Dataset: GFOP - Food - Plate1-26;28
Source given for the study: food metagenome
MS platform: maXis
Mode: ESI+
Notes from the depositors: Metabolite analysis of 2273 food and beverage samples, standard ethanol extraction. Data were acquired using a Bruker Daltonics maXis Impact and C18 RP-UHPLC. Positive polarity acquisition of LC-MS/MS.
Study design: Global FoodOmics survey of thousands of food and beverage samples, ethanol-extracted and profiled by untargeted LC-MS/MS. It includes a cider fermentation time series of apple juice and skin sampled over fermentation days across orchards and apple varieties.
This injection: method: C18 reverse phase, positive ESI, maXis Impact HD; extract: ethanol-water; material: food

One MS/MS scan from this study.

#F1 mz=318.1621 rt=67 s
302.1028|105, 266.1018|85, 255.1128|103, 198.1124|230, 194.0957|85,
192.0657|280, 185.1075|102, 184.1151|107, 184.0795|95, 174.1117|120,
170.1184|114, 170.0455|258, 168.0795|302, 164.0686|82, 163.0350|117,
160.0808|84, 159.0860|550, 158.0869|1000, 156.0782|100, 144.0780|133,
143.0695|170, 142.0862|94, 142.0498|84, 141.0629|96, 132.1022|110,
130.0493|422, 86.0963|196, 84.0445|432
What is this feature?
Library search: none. No confident formula. Fragments with one fitting formula: 86.0963 C5H12N+, 84.0445 C4H6NO+. Possible markers: 86.0963 (leucine or isoleucine immonium), 84.0445 (glutamate or glutamine fragment).
